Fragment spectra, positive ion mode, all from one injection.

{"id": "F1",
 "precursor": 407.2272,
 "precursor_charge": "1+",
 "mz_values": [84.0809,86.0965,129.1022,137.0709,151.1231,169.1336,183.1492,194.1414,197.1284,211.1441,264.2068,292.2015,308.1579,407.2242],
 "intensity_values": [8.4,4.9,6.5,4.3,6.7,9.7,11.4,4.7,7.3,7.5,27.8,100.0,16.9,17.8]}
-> Best ion formula, uncertain: C18H32N4NaO5+. A better scan would help confirm this. Eluted at 117 s.
Assigned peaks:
  84.0809 C5H10N+
  86.0965 C5H12N+
  129.1022 C6H13N2O+
  137.0709 C7H9N2O+
  151.1231 C9H15N2+
  169.1336 C9H17N2O+
  183.1492 C10H19N2O+
  197.1284 C10H17N2O2+
  211.1441 C11H19N2O2+ (C7H13N2NaO3 lost)
  264.2068 C15H26N3O+ (C3H6NNaO4 lost)
  292.2015 C16H26N3O2+ (C2H6NNaO3 lost)
  308.1579 C13H23N3NaO4+ (C5H9NO lost)
  407.2242 C18H32N4NaO5+ (precursor)
Structure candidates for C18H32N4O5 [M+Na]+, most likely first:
  0.07 CCC(C)C(N)C(=O)NCC(=O)N1CCCC1C(=O)NC(C(=O)O)C(C)C (in silico)
  0.06 CC(C)CC(N)C(=O)NCC(=O)N1CCCC1C(=O)NC(C(=O)O)C(C)C (in silico)
  0.87 none of these

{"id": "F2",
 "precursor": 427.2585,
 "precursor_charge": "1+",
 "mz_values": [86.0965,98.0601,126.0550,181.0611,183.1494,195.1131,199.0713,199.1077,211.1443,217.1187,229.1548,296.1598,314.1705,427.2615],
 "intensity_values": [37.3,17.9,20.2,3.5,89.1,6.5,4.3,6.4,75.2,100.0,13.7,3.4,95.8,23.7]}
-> By mass alone: 126.0550 C6H8NO2+, 98.0601 C5H8NO+, 86.0965 C5H12N+. Often a marker: 86.0965 (leucine or isoleucine immonium); isomers are possible. Eluted at 84 s.

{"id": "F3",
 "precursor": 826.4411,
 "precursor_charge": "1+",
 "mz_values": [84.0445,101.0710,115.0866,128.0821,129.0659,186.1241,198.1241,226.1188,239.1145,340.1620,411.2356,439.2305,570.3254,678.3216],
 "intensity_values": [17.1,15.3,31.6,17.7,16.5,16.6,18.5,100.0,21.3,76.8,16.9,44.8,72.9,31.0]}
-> By mass alone: 129.0659 C5H9N2O2+, 128.0821 C5H10N3O+, 115.0866 C5H11N2O+, 101.0710 C4H9N2O+, 84.0445 C4H6NO+. Often a marker: 84.0445 (glutamate or glutamine fragment); isomers are possible. Eluted at 124 s.

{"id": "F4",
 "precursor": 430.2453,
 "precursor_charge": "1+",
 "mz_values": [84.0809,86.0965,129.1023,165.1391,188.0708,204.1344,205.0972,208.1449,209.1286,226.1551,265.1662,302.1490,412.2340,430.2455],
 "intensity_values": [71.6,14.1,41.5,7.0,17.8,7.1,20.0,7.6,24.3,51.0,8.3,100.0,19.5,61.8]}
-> Likely NCCCCC(N)C(=O)N1CCCC1C(=O)NC(Cc1c[nH]c2ccccc12)C(=O)O or a close isomer (C22H31N5O4, [M+H]+). Class: Carboxylic acids and derivatives. Eluted at 88 s.
Assigned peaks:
  84.0809 C5H10N+
  86.0965 C5H12N+
  129.1023 C6H13N2O+
  165.1391 C10H17N2+
  188.0708 C11H10NO2+
  204.1344 C8H18N3O3+
  205.0972 C11H13N2O2+
  208.1449 C11H18N3O+
  209.1286 C11H17N2O2+
  226.1551 C11H20N3O2+
  265.1662 C13H21N4O2+ (C9H11NO2 lost)
  302.1490 C16H20N3O3+ (C6H12N2O lost)
  412.2340 C22H30N5O3+ (H2O lost)
  430.2455 C22H32N5O4+ (precursor)
Structure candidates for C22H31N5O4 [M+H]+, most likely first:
  0.72 NCCCCC(N)C(=O)N1CCCC1C(=O)NC(Cc1c[nH]c2ccccc12)C(=O)O
  0.28 none of these

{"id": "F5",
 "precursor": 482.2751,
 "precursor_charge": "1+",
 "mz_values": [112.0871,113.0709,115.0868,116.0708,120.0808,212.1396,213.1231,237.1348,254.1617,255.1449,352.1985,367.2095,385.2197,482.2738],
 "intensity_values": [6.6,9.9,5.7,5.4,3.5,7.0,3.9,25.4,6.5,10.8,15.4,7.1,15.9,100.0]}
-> By mass alone: 120.0808 C8H10N+, 116.0708 C5H10NO2+, 115.0868 C5H11N2O+, 113.0709 C5H9N2O+, 112.0871 C5H10N3+. Eluted at 90 s.

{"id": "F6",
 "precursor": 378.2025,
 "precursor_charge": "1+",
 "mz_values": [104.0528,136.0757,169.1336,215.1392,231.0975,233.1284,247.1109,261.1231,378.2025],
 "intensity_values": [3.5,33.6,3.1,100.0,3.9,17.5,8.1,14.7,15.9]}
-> Likely Tyr-Pro-Val, CC(C)C(NC(=O)C1CCCN1C(=O)C(N)Cc1ccc(O)cc1)C(=O)O or a close isomer (C19H27N3O5, [M+H]+). Class: Carboxylic acids and derivatives. Eluted at 105 s.
Assigned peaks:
  136.0757 C8H10NO+
  215.1392 C10H19N2O3+ (C9H9NO2 lost)
  233.1284 C13H17N2O2+ (C6H11NO3 lost)
  261.1231 C14H17N2O3+ (C5H11NO2 lost)
  378.2025 C19H28N3O5+ (precursor)
Structure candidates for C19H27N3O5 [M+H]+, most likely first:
  0.72 Tyr-Pro-Val, CC(C)C(NC(=O)C1CCCN1C(=O)C(N)Cc1ccc(O)cc1)C(=O)O
  0.28 none of these

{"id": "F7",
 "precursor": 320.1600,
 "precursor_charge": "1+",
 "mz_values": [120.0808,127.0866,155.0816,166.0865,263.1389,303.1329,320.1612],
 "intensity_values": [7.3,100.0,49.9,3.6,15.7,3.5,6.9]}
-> Likely Gly-Pro-Phe, NCC(=O)N1CCCC1C(=O)NC(Cc1ccccc1)C(=O)O or a close isomer (C16H21N3O4, [M+H]+). Class: Polypeptides. Eluted at 114 s.
Assigned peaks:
  120.0808 C8H10N+
  127.0866 C6H11N2O+ (C10H11NO3 lost)
  155.0816 C7H11N2O2+ (C9H11NO2 lost)
  263.1389 C14H19N2O3+ (C2H3NO lost)
  320.1612 C16H22N3O4+ (precursor)
Structure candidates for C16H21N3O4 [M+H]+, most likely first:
  0.74 Gly-Pro-Phe, NCC(=O)N1CCCC1C(=O)NC(Cc1ccccc1)C(=O)O
  0.26 none of these

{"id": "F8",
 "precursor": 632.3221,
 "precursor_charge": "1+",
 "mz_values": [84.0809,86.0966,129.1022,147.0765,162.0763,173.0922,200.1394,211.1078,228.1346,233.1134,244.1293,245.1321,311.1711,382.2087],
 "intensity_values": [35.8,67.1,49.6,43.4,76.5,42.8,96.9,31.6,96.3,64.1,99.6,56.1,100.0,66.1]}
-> By mass alone: 173.0922 C7H13N2O3+, 162.0763 C6H12NO4+, 147.0765 C5H11N2O3+, 129.1022 C6H13N2O+, 86.0966 C5H12N+, 84.0809 C5H10N+. Often a marker: 86.0966 (leucine or isoleucine immonium), 84.0809 (lysine or pipecolate immonium); isomers are possible. Eluted at 113 s.

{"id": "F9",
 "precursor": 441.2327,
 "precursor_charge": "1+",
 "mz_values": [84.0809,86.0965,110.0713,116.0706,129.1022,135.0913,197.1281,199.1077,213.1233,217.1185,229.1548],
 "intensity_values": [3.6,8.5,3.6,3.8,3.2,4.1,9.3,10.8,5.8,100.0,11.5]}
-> By mass alone: 86.0965 C5H12N+. Formula candidates: C20H33N4O7+, score 0.12. Eluted at 127 s.

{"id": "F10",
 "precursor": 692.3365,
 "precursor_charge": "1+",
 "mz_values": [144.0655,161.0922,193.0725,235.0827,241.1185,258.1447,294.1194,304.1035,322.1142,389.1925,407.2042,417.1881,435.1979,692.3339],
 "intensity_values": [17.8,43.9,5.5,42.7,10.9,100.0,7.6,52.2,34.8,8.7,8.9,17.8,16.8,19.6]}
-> By mass alone: 161.0922 C6H13N2O3+, 144.0655 C6H10NO3+. Eluted at 115 s.

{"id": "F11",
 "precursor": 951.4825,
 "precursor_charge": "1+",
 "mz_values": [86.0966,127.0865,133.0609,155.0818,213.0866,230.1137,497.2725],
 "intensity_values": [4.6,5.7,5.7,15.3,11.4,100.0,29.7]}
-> By mass alone: 155.0818 C7H11N2O2+, 127.0865 C6H11N2O+. Eluted at 99 s.

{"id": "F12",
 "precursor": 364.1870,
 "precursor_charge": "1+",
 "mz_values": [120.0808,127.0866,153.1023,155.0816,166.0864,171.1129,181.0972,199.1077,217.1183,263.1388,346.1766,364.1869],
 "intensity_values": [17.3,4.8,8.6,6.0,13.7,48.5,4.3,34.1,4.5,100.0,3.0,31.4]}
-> Likely Thr-Pro-Phe, CC(O)C(N)C(=O)N1CCCC1C(=O)NC(Cc1ccccc1)C(=O)O or a close isomer (C18H25N3O5, [M+H]+). Class: Polypeptides. Eluted at 115 s.
Assigned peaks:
  120.0808 C8H10N+
  127.0866 C6H11N2O+
  153.1023 C8H13N2O+
  155.0816 C7H11N2O2+
  166.0864 C9H12NO2+ (C9H14N2O3 lost)
  171.1129 C8H15N2O2+ (C10H11NO3 lost)
  181.0972 C9H13N2O2+ (C9H13NO3 lost)
  199.1077 C9H15N2O3+ (C9H11NO2 lost)
  217.1183 C9H17N2O4+ (C9H9NO lost)
  263.1388 C14H19N2O3+ (C4H7NO2 lost)
  364.1869 C18H26N3O5+ (precursor)
Structure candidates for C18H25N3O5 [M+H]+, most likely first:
  0.76 Thr-Pro-Phe, CC(O)C(N)C(=O)N1CCCC1C(=O)NC(Cc1ccccc1)C(=O)O
  0.24 none of these

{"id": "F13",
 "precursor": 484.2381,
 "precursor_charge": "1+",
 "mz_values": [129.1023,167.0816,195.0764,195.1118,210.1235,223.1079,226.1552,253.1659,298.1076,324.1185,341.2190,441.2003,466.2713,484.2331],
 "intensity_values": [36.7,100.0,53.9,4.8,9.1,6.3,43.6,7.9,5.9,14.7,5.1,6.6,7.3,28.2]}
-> Best ion formula, uncertain: C19H35N5NaO8+. Another ion of the same compound would help confirm this. Eluted at 64 s.
Assigned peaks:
  129.1023 C6H13N2O+
  167.0816 C8H11N2O2+
  195.0764 C9H11N2O3+
  210.1235 C10H16N3O2+
  223.1079 C11H15N2O3+
  226.1552 C11H20N3O2+
  253.1659 C12H21N4O2+
  298.1076 C17H16NO4+ (C2H19N4NaO4 lost)
  324.1185 C14H21NaO7+•
  341.2190 C16H29N4O4+ (C3H6NNaO4 lost)
  484.2331 C19H35N5NaO8+ (precursor)

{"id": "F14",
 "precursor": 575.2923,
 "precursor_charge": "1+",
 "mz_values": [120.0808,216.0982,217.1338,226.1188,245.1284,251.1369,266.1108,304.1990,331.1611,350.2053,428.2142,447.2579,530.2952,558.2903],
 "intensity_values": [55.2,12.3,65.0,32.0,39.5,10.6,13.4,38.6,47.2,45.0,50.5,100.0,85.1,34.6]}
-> By mass alone: 120.0808 C8H10N+. Often a marker: 120.0808 (phenylalanine immonium); isomers are possible. Eluted at 117 s.

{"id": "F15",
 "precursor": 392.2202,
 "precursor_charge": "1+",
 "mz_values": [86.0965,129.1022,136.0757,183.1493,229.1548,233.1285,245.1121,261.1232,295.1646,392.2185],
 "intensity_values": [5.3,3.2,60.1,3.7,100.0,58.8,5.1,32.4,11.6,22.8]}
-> By mass alone: 136.0757 C8H10NO+, 86.0965 C5H12N+. Often a marker: 136.0757 (tyrosine immonium); isomers are possible. Eluted at 126 s.

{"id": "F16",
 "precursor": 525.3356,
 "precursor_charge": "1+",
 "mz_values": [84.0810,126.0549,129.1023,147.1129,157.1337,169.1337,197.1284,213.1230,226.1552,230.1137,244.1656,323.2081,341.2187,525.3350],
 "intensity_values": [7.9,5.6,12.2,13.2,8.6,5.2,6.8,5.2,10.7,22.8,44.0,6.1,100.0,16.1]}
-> By mass alone: 169.1337 C9H17N2O+, 157.1337 C8H17N2O+, 147.1129 C6H15N2O2+, 129.1023 C6H13N2O+, 126.0549 C6H8NO2+, 84.0810 C5H10N+. Eluted at 96 s.

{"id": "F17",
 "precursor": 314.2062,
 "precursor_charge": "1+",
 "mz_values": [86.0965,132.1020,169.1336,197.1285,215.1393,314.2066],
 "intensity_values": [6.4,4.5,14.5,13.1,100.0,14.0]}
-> Likely Val-Pro-Val, CC(C)C(N)C(=O)N1CCCC1C(=O)NC(C(=O)O)C(C)C or a close isomer (C15H27N3O4, [M+H]+). Eluted at 63 s.
Assigned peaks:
  86.0965 C5H12N+
  132.1020 C6H14NO2+ (C9H14N2O2 lost)
  169.1336 C9H17N2O+ (C6H11NO3 lost)
  197.1285 C10H17N2O2+ (C5H11NO2 lost)
  215.1393 C10H19N2O3+ (C5H9NO lost)
  314.2066 C15H28N3O4+ (precursor)
Structure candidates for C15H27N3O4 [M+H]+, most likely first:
  0.71 Val-Pro-Val, CC(C)C(N)C(=O)N1CCCC1C(=O)NC(C(=O)O)C(C)C
  0.29 none of these

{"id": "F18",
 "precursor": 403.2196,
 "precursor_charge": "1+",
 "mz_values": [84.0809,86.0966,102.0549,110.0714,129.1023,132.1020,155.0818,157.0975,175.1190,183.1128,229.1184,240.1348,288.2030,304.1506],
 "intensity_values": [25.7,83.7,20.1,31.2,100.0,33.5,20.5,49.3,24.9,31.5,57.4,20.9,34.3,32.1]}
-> By mass alone: 157.0975 C7H13N2O2+, 155.0818 C7H11N2O2+, 132.1020 C6H14NO2+, 129.1023 C6H13N2O+, 110.0714 C5H8N3+, 102.0549 C4H8NO2+, 86.0966 C5H12N+, 84.0809 C5H10N+. Often a marker: 110.0714 (histidine immonium), 86.0966 (leucine or isoleucine immonium), 84.0809 (lysine or pipecolate immonium); isomers are possible. Formula candidates: C17H31N4O7+, score 0.22. Eluted at 98 s.

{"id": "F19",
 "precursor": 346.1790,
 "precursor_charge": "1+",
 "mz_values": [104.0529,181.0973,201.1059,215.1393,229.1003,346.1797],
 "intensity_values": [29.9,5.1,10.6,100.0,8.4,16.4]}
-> Likely Met-Pro-Val, CSCCC(N)C(=O)N1CCCC1C(=O)NC(C(=O)O)C(C)C or a close isomer (C15H27N3O4S, [M+H]+). Class: Carboxylic acids and derivatives. Eluted at 98 s.
Assigned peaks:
  104.0529 C4H10NS+
  181.0973 C9H13N2O2+ (C6H15NO2S lost)
  201.1059 C9H17N2OS+ (C6H11NO3 lost)
  215.1393 C10H19N2O3+ (C5H9NOS lost)
  229.1003 C10H17N2O2S+ (C5H11NO2 lost)
  346.1797 C15H28N3O4S+ (precursor)
Structure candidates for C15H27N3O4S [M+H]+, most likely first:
  0.71 Met-Pro-Val, CSCCC(N)C(=O)N1CCCC1C(=O)NC(C(=O)O)C(C)C
  0.29 none of these

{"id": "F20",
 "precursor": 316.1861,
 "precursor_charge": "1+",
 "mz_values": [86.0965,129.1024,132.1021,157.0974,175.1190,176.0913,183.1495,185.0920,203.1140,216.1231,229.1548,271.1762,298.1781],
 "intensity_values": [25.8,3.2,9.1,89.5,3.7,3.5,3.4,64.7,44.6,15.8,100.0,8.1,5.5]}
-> C14H26N3O5+; most likely C14H25N3O5 as [M+H]+. No structure assigned. Eluted at 81 s.
Assigned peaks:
  86.0965 C5H12N+
  132.1021 C6H14NO2+ (C8H12N2O3 lost)
  157.0974 C7H13N2O2+ (C7H13NO3 lost)
  185.0920 C8H13N2O3+ (C6H13NO2 lost)
  216.1231 C10H18NO4+ (C4H8N2O lost)
  229.1548 C11H21N2O3+ (C3H5NO2 lost)
Structure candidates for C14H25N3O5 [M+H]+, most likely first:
  0.30 Ser-Pro-Ile, CCC(C)C(NC(=O)C1CCCN1C(=O)C(N)CO)C(=O)O
  0.21 Ser-Pro-Leu, CC(C)CC(NC(=O)C1CCCN1C(=O)C(N)CO)C(=O)O
  0.49 none of these

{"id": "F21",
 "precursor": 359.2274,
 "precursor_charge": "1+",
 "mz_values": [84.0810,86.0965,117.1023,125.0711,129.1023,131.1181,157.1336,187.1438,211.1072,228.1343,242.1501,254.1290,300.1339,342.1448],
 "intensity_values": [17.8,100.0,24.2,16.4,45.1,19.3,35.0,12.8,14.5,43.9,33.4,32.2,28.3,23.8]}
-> C16H31N4O5+; most likely C16H30N4O5 as [M+H]+. No structure assigned. Eluted at 111 s.
Assigned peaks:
  84.0810 C5H10N+
  86.0965 C5H12N+
  117.1023 C5H13N2O+
  125.0711 C6H9N2O+
  129.1023 C6H13N2O+
  131.1181 C6H15N2O+
  157.1336 C8H17N2O+
  187.1438 C9H19N2O2+ (C7H12N2O3 lost)
  211.1072 C10H15N2O3+ (C6H16N2O2 lost)
  228.1343 C10H18N3O3+ (C6H13NO2 lost)
  242.1501 C11H20N3O3+ (C5H11NO2 lost)

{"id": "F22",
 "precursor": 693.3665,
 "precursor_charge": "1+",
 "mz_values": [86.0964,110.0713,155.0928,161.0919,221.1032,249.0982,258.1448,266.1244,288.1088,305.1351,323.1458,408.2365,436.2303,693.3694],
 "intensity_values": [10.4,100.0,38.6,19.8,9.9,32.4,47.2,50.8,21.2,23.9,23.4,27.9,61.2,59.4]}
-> By mass alone: 161.0919 C6H13N2O3+, 155.0928 C6H11N4O+, 110.0713 C5H8N3+, 86.0964 C5H12N+. Often a marker: 110.0713 (histidine immonium); isomers are possible. Formula candidates: C29H53N6O13+, score 0.10. Eluted at 105 s.

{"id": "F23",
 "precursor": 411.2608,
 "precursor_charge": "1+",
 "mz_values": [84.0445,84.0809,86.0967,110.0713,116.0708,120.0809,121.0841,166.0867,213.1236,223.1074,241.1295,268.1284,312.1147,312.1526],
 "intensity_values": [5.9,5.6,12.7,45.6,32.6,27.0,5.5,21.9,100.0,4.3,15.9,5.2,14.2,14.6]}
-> Best ion formula, uncertain: C20H35N4O5+. Eluted at 90 s.
Assigned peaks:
  84.0445 C4H6NO+
  84.0809 C5H10N+
  86.0967 C5H12N+
  110.0713 C5H8N3+
  116.0708 C5H10NO2+
  120.0809 C8H10N+
  166.0867 C9H12NO2+
  213.1236 C10H17N2O3+ (C10H18N2O2 lost)
  223.1074 C11H15N2O3+ (C9H20N2O2 lost)
  241.1295 C10H17N4O3+ (C10H18O2 lost)
  268.1284 C12H18N3O4+ (C8H17NO lost)

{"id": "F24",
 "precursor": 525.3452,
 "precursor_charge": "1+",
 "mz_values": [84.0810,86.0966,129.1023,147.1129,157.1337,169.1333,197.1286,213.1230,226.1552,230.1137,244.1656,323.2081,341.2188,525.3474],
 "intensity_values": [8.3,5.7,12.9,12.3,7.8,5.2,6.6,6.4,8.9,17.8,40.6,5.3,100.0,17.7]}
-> By mass alone: 157.1337 C8H17N2O+, 147.1129 C6H15N2O2+, 129.1023 C6H13N2O+, 86.0966 C5H12N+, 84.0810 C5H10N+. Eluted at 97 s.

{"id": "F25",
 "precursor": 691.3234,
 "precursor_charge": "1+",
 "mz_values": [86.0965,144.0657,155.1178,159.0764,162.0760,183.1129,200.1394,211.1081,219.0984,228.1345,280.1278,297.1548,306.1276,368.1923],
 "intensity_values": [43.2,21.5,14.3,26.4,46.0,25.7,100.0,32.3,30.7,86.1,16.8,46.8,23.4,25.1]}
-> By mass alone: 159.0764 C6H11N2O3+, 155.1178 C8H15N2O+, 144.0657 C6H10NO3+, 86.0965 C5H12N+. Often a marker: 86.0965 (leucine or isoleucine immonium); isomers are possible. Formula candidates: C39H43N6O6+, score 0.19. Eluted at 98 s.

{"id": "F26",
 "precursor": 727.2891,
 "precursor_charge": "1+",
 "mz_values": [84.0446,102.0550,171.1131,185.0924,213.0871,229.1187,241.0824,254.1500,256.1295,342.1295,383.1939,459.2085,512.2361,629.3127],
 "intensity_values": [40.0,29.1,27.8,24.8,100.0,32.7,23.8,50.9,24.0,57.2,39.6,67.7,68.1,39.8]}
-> C27H48N6O15P+; most likely C27H47N6O15P as [M+H]+. No structure assigned. Class: Carboxylic acids and derivatives. Eluted at 97 s.
Assigned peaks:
  84.0446 C4H6NO+
  102.0550 C4H8NO2+
  171.1131 C8H15N2O2+
  185.0924 C8H13N2O3+
  213.0871 C9H13N2O4+
  229.1187 C10H17N2O4+
  254.1500 C12H20N3O3+
  256.1295 C11H18N3O4+
  342.1295 C14H20N3O7+
  629.3127 C27H45N6O11+ (H3PO4 lost)
Structure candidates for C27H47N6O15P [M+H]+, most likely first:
  0.13 CC(NC(=O)C(N)C(C)C)C(=O)NC(C(=O)NC(CCC(=O)O)C(=O)NC(CCC(=O)O)C(=O)NC(C(=O)O)C(C)C)C(C)OP(=O)(O)O (in silico)
  0.87 none of these

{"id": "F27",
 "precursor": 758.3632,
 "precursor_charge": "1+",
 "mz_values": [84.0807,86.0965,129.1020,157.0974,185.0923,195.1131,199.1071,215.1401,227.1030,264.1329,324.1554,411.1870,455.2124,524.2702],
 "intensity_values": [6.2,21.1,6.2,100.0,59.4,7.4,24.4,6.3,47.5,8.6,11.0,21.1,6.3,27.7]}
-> By mass alone: 157.0974 C7H13N2O2+, 86.0965 C5H12N+, 84.0807 C5H10N+. Often a marker: 86.0965 (leucine or isoleucine immonium); isomers are possible. Eluted at 110 s.

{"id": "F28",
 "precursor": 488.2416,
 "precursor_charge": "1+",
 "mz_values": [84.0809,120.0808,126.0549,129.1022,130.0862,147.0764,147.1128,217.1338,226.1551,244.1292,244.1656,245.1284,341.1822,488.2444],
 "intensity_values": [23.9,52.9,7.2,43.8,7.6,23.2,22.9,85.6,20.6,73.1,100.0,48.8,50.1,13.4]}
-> By mass alone: 147.1128 C6H15N2O2+, 147.0764 C5H11N2O3+, 130.0862 C6H12NO2+, 129.1022 C6H13N2O+, 126.0549 C6H8NO2+, 120.0808 C8H10N+, 84.0809 C5H10N+. Often a marker: 120.0808 (phenylalanine immonium), 84.0809 (lysine or pipecolate immonium); isomers are possible. Formula candidates: C22H38N3O7S+, score 0.14. Eluted at 103 s.

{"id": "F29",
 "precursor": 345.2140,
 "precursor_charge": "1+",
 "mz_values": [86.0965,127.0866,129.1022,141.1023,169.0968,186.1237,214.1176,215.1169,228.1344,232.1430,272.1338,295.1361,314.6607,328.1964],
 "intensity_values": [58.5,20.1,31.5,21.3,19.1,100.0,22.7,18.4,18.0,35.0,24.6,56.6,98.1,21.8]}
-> By mass alone: 141.1023 C7H13N2O+, 129.1022 C6H13N2O+, 127.0866 C6H11N2O+, 86.0965 C5H12N+. Often a marker: 86.0965 (leucine or isoleucine immonium); isomers are possible. Eluted at 105 s.

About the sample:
Sample origin: Bacillus subtilis
MS platform: Q-Exactive
Genotype: surfactin (srf) knockout
Data set: SystemWide MS course MZmine-GNPS tutorial Test Data
